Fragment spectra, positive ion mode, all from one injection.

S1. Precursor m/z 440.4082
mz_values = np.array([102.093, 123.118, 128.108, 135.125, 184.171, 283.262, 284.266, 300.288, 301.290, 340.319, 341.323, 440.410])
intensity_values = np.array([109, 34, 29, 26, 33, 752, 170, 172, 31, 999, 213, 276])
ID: Best ion formula, uncertain: C27H54NO3+. This scan alone may not settle the call. Observed at 6.7 min.

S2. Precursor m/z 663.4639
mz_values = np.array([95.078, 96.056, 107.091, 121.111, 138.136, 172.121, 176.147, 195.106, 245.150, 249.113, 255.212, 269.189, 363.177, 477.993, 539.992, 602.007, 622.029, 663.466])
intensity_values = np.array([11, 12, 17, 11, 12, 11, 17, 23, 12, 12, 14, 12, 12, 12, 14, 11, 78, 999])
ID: Best ion formula, uncertain: C33H68NaO11+. This ion alone may not settle the call. Observed at 6.9 min.

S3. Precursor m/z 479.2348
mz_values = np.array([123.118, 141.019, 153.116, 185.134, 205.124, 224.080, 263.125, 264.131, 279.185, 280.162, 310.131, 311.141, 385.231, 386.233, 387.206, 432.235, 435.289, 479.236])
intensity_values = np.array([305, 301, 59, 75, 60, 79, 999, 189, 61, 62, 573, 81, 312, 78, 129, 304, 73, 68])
assignment = ["C9H15+", "C6H5O4+", "", "C14H17+", "C13H17O2+", "", "C10H19N2O6+", "", "", "", "C15H20NO6+", "", "", "", "", "", "", "C22H36N2NaO8+ precursor"]
ID: Ion C22H36N2NaO8+, likely [M+Na]+ of C22H36N2O8; structure open. Observed at 6.7 min.

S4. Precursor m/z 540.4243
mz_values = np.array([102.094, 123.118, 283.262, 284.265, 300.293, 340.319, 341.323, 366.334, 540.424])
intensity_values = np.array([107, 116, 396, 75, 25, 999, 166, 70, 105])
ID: Best ion formula, uncertain: C31H58NO6+. This scan alone may not settle the call. Observed at 6.9 min.

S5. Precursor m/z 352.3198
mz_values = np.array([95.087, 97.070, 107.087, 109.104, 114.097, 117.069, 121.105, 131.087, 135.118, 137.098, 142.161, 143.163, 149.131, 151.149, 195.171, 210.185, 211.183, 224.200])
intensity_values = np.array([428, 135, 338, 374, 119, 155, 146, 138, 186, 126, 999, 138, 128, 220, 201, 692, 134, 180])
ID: The ion is C22H42NO2+. This scan alone may not settle the call. Some main peaks are unassigned, so the spectrum may be mixed. Observed at 7.0 min.

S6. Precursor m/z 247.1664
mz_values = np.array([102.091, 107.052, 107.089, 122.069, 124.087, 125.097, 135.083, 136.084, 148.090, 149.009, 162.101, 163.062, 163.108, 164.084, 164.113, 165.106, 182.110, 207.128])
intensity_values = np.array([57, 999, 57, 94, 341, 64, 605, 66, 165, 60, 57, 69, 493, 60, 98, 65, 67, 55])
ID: Fragments with one fitting formula: 163.108 C6H15N2O3+, 125.097 C8H13O+, 124.087 C6H10N3+. No formula scored well. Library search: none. Observed at 6.6 min.

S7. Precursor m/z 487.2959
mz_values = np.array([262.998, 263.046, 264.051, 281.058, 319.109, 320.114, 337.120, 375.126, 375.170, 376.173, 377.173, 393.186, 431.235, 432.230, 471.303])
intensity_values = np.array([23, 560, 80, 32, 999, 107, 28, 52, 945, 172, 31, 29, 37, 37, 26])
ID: Best ion formula, uncertain: C29H44O4P+. This scan alone may not settle the call. Observed at 6.8 min.

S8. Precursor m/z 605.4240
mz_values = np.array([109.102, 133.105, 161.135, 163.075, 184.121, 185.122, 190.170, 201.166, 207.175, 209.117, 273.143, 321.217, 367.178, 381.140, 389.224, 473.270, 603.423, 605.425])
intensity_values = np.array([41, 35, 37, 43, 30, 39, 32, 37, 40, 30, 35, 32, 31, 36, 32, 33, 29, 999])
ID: Best ion formula, uncertain: C30H62NaO10+. This ion alone may not settle the call. Observed at 6.7 min.

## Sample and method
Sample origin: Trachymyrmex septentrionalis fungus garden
Instrument: maXis
Treatment: Trichoderma sp. JKS1884
Material: fungus garden
Time: day 0
Extract: dichloromethane:methanol 2:1
Title: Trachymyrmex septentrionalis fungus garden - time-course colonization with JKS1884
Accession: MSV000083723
